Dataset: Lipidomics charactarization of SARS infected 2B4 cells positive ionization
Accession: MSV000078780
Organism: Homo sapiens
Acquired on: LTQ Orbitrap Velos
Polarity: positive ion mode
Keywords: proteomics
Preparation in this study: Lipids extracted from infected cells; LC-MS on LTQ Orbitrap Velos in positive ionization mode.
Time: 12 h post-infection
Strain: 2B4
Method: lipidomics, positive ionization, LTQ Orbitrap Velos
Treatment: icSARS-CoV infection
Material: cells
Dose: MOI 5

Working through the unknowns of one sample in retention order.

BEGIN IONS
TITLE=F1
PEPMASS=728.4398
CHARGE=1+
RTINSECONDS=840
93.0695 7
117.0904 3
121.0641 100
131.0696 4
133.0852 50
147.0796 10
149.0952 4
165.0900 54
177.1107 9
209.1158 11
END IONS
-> Tentatively OCCOCCOCCOCCOCCOCCOCCOCCOCCOCCOCCOCCOCCOCCOc1ccccc1 (C34H62O15, [M+NH4]+). Confidence 0.53.
Possible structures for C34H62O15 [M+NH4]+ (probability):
- 0.53 OCCOCCOCCOCCOCCOCCOCCOCCOCCOCCOCCOCCOCCOCCOc1ccccc1
- 0.47 not listed

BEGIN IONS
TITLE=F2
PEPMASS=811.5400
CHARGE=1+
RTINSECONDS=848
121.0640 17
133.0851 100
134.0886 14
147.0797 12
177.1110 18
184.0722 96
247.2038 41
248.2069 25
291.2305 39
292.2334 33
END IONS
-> Small ions: 133.0851 C6H13O3+, 121.0640 C8H9O+. Commonly read as 133.0851 (polyethylene glycol unit), though other structures fit. Formula: undetermined. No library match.

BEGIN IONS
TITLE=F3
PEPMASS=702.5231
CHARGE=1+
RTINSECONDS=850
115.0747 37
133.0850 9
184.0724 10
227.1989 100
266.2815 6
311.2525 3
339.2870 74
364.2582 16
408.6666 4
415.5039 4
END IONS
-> Small ions: 133.0850 C6H13O3+, 115.0747 C6H11O2+. Formula: undetermined. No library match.

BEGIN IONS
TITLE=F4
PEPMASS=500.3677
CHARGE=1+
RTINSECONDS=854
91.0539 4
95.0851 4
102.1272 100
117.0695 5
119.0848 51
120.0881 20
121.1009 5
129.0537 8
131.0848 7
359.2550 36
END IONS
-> Small ions: 131.0848 C10H11+, 129.0537 C6H9O3+, 119.0848 C9H11+, 102.1272 C6H16N+. Formula: undetermined. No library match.

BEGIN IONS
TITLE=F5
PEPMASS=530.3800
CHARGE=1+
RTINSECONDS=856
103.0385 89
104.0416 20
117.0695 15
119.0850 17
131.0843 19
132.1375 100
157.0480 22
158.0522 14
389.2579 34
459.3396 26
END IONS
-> Small ions: 132.1375 C7H18NO+, 131.0843 C10H11+, 119.0850 C9H11+, 117.0695 C9H9+, 103.0385 C4H7O3+. Formula: undetermined. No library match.

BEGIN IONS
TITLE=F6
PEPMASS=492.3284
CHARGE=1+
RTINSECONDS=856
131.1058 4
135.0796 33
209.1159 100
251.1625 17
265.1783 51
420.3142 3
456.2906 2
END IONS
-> Assigned ions: 265.1783 C16H25O3+, 209.1159 C12H17O3+. Tentatively CCC(C)OCC(O)COc1ccc(C(C)(C)c2ccc(OCC(O)COC(C)C)cc2)cc1 or a related isomer (C28H42O6, [M+NH4]+). Likely class: Benzene and substituted derivatives. Confidence 0.51.
Possible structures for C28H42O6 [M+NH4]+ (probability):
- 0.20 CC(C)OCC(O)COc1ccc(C(C)(C)c2ccc(OCC(O)COC(C)(C)C)cc2)cc1
- 0.14 CCC(C)OCC(O)COc1ccc(C(C)(C)c2ccc(OCC(O)COC(C)C)cc2)cc1
- 0.66 not listed

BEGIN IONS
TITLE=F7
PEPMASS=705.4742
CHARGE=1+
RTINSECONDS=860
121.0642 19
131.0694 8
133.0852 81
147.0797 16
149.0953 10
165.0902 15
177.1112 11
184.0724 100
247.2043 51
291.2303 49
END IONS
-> Small ions: 149.0953 C10H13O+, 133.0852 C6H13O3+, 131.0694 C6H11O3+, 121.0642 C8H9O+. Commonly read as 133.0852 (polyethylene glycol unit), though other structures fit. Formula: undetermined. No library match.

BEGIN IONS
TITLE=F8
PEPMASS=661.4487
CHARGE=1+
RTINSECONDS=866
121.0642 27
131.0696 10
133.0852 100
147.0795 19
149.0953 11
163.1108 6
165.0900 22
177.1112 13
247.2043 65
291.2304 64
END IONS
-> Tentatively CCCCCCCCCc1ccc(OCCOCCOCCOCCOCCOCCOCCOCCOCCOCCO)cc1 or a related isomer (C35H64O11, [M+H]+). Confidence 0.52.
Possible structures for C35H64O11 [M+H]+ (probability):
- 0.41 CCCCCCCCCc1ccc(OCCOCCOCCOCCOCCOCCOCCOCCOCCOCCO)cc1
- 0.04 CCCCCCCCCc1ccccc1OCCOCCOCCOCCOCCOCCOCCOCCOCCOCCO
- 0.55 not listed

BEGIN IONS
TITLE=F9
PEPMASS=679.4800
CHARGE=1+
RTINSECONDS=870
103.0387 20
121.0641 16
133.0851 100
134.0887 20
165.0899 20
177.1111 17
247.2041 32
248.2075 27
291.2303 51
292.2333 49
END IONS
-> Small ions: 133.0851 C6H13O3+, 121.0641 C8H9O+, 103.0387 C4H7O3+. Commonly read as 133.0851 (polyethylene glycol unit), though other structures fit. Formula: undetermined. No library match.

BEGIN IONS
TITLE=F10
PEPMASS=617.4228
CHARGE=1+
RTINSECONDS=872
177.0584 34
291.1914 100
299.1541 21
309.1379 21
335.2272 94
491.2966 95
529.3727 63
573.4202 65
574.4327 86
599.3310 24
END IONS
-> The ion is C33H61O10+. A better scan would help confirm this. Much of the strong signal is not assigned to this ion.

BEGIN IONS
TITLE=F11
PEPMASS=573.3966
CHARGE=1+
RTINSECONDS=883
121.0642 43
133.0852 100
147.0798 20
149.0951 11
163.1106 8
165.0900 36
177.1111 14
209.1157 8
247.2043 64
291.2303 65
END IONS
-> Peaks explained: 291.2303 C19H31O2+, 247.2043 C17H27O+. Tentatively CCCCCCCCCc1ccc(OCCOCCOCCOCCOCCOCCOCCOCCO)cc1 (C31H56O9, [M+H]+). Likely class: Phenol ethers. Confidence 0.54.
Possible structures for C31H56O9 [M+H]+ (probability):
- 0.54 CCCCCCCCCc1ccc(OCCOCCOCCOCCOCCOCCOCCOCCO)cc1
- 0.03 CCCCCCC(C)(C)c1ccc(OCCOCCOCCOCCOCCOCCOCCOCCO)cc1
- 0.03 CCC(C)CCC(CC)c1ccc(OCCOCCOCCOCCOCCOCCOCCOCCO)cc1
- 0.40 not listed

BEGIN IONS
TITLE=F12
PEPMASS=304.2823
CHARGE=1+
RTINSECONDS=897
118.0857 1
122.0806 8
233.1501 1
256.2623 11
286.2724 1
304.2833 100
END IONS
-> Losses from the precursor: H2O to 286.2724. Fragment formulas: 286.2724 C17H36NO2+, 256.2623 C16H34NO+, 122.0806 C4H12NO3+, 118.0857 C5H12NO2+. Tentatively N,N-bis(2-hydroxyethyl)tridecan-1-amine oxide, CCCCCCCCCCCCC[N+]([O-])(CCO)CCO or a related isomer (C17H37NO3, [M+H]+). Likely class: Organonitrogen compounds. Confidence 0.52.
Possible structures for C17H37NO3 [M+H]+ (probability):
- 0.39 N,N-bis(2-hydroxyethyl)tridecan-1-amine oxide, CCCCCCCCCCCCC[N+]([O-])(CCO)CCO
- 0.61 not listed

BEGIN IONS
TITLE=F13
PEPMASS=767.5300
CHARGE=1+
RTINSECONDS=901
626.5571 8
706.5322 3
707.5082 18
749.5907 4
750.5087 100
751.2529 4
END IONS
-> Losses from the precursor: C2H4O2 to 707.5082. Tentative composition C39H76NO13+. What was isolated is the M+1 isotope of that ion. Confidence 0.55.

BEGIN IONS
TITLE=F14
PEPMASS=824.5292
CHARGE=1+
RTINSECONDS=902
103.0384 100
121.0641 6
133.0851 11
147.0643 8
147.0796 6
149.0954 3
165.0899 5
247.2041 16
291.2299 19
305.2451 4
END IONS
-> Fragments: 291.2299 C19H31O2+, 247.2041 C17H27O+, 133.0851 C6H13O3+, 103.0384 C4H7O3+. Tentatively CCCCCCCCCc1ccc(OCCOCCOCCOCCOCCOCCOCCOCCOCCOCCOCCOCCOCC(=O)O)cc1 (C41H74O15, [M+NH4]+). Confidence 0.67.
Possible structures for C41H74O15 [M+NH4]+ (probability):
- 0.67 CCCCCCCCCc1ccc(OCCOCCOCCOCCOCCOCCOCCOCCOCCOCCOCCOCCOCC(=O)O)cc1
- 0.07 CCC(C)CCC(CC)c1ccc(OCCOCCOCCOCCOCCOCCOCCOCCOCCOCCOCCOCCOCC(=O)O)cc1
- 0.26 not listed

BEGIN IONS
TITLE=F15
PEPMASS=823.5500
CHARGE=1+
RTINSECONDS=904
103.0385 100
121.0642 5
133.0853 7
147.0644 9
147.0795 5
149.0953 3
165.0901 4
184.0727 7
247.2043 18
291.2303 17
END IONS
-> Small ions: 133.0853 C6H13O3+, 121.0642 C8H9O+, 103.0385 C4H7O3+. Formula: undetermined. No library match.

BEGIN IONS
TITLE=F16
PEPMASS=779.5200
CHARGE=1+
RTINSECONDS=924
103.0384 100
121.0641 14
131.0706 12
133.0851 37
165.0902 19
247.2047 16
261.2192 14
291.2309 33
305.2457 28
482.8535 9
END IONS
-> Small ions: 133.0851 C6H13O3+, 121.0641 C8H9O+, 103.0384 C4H7O3+. Commonly read as 133.0851 (polyethylene glycol unit), though other structures fit. Formula: undetermined. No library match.

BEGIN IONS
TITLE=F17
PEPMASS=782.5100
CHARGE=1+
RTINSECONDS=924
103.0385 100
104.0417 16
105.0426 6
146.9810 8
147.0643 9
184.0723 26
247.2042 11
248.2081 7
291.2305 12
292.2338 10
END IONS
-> Small ions: 103.0385 C4H7O3+. Formula: undetermined. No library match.

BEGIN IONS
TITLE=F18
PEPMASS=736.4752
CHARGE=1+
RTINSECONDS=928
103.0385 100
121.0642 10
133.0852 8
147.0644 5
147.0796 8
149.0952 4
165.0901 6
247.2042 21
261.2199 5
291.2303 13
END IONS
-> Small ions: 133.0852 C6H13O3+, 121.0642 C8H9O+, 103.0385 C4H7O3+. Ranked ion formulas (unconfirmed): C44H66NO8+ 0.17. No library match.

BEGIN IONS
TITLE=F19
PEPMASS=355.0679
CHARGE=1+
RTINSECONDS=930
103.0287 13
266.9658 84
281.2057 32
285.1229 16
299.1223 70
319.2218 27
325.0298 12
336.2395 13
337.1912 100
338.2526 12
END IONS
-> Likely siloxane background ion. A better scan would help confirm this. Confidence 0.93.

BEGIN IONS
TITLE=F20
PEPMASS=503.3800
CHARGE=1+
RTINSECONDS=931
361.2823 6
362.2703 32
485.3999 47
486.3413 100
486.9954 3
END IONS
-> Tentative composition C30H51N2O4+. A better scan would help confirm this.

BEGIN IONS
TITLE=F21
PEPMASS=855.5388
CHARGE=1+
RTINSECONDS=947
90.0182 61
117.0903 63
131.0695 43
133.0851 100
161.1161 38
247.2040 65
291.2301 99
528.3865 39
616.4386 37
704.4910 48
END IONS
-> Small ions: 133.0851 C6H13O3+, 131.0695 C6H11O3+, 117.0903 C6H13O2+. Commonly read as 133.0851 (polyethylene glycol unit), though other structures fit. Formula: undetermined. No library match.

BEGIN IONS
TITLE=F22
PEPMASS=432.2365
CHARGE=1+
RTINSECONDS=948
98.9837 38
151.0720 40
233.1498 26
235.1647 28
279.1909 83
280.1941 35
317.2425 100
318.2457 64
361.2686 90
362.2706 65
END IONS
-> Tentative composition C24H34NO6+. A better scan would help confirm this. Much of the strong signal is not assigned to this ion.

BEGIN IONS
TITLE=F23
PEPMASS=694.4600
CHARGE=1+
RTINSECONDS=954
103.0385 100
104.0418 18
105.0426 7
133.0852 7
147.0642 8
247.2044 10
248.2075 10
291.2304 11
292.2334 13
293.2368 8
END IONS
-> Small ions: 133.0852 C6H13O3+, 103.0385 C4H7O3+. Formula: undetermined. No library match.

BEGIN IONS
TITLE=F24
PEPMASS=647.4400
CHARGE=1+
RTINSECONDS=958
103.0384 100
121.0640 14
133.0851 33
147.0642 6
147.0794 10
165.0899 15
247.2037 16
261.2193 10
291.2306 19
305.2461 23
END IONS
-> Small ions: 133.0851 C6H13O3+, 121.0640 C8H9O+, 103.0384 C4H7O3+. Commonly read as 133.0851 (polyethylene glycol unit), though other structures fit. Ranked ion formulas (unconfirmed): C38H64O6P+ 0.39. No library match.

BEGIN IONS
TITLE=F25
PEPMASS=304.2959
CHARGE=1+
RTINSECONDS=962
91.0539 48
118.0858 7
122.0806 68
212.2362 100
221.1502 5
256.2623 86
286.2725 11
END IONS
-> Small ions: 118.0858 C5H12NO2+, 91.0539 C7H7+. Commonly read as 91.0539 (benzyl or tropylium), though other structures fit. Formula: undetermined. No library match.

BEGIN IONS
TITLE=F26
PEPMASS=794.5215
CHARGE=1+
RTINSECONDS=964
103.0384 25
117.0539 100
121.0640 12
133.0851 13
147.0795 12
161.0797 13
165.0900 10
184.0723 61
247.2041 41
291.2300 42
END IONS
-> Small ions: 133.0851 C6H13O3+, 121.0640 C8H9O+, 117.0539 C5H9O3+, 103.0384 C4H7O3+. Formula: undetermined. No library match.

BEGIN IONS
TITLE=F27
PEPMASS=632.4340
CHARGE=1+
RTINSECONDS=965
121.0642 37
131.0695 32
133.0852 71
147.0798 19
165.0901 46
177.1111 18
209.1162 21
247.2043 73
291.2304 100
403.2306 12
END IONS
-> Fragment formulas: 291.2304 C19H31O2+, 247.2043 C17H27O+, 165.0901 C10H13O2+, 133.0852 C6H13O3+, 131.0695 C6H11O3+, 121.0642 C8H9O+. Likely formula C33H58O10 ([M+NH4]+, ion C33H62NO10+). Confidence 0.86.
Possible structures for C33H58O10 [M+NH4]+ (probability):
- 0.48 CCCCCCCCCc1ccc(OCCOCCOCCOCCOCCOCCOCCOCCC(=O)OC)cc1
- 0.07 CCCCCCCCCc1ccc(OCCOCCOCCOCCOCCOCCOCCOCCOCC=O)cc1
- 0.04 CCCCCCCCCc1ccc(OCCOCCOCCOCCOCCOCCOCCOCCOC(C)=O)cc1
- 0.41 not listed

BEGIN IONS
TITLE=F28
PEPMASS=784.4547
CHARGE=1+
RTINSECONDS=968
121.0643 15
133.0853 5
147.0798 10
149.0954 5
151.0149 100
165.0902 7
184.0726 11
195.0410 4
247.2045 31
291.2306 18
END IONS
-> Small ions: 149.0954 C10H13O+, 133.0853 C6H13O3+, 121.0643 C8H9O+. Formula: undetermined. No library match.

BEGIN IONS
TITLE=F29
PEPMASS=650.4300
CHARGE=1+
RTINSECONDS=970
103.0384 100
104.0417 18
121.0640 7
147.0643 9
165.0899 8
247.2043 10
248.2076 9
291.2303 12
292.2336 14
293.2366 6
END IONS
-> Small ions: 121.0640 C8H9O+, 103.0384 C4H7O3+. Formula: undetermined. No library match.

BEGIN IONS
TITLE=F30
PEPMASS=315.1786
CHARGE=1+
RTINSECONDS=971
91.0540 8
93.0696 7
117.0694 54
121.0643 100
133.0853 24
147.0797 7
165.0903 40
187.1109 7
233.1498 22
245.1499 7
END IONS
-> Tentatively 2-[2-[2-[2-(2-phenoxyethoxy)ethoxy]ethoxy]ethoxy]ethanol, OCCOCCOCCOCCOCCOc1ccccc1 (C16H26O6, [M+H]+). Confidence 0.63.
Possible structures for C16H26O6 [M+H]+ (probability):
- 0.63 2-[2-[2-[2-(2-phenoxyethoxy)ethoxy]ethoxy]ethoxy]ethanol, OCCOCCOCCOCCOCCOc1ccccc1
- 0.37 not listed

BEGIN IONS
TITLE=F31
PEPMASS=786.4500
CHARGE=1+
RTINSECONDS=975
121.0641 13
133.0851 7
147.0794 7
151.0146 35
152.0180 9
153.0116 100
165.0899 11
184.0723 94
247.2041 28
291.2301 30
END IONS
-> Small ions: 133.0851 C6H13O3+, 121.0641 C8H9O+. Formula: undetermined. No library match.

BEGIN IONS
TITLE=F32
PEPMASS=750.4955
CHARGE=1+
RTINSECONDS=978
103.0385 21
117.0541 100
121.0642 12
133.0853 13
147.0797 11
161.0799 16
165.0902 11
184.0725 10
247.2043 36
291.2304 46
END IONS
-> [M+NH4]+ of C38H68O13, probably CCCCCCCCCc1ccc(OCCOCCOCCOCCOCCOCCOCCOCCOCCOCCOCC(=O)OC)cc1. Likely class: Phenol ethers. Confidence 0.72.
Possible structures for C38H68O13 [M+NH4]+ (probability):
- 0.72 CCCCCCCCCc1ccc(OCCOCCOCCOCCOCCOCCOCCOCCOCCOCCOCC(=O)OC)cc1
- 0.05 CCCCCCCCCc1ccc(OCCOCCOCCOCCOCCOCCOCCOCCOCCOCCOCCC(=O)O)cc1
- 0.23 not listed

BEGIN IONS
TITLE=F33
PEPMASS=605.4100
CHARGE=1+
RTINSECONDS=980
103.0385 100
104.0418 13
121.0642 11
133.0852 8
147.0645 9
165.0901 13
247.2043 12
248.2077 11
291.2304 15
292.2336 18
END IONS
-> Small ions: 133.0852 C6H13O3+, 121.0642 C8H9O+, 103.0385 C4H7O3+. Formula: undetermined. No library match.

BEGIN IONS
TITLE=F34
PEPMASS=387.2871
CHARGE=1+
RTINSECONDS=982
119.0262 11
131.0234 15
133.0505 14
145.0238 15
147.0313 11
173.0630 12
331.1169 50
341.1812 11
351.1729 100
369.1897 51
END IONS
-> The ion is C25H39O3+. A better scan would help confirm this. Much of the strong signal is not assigned to this ion.
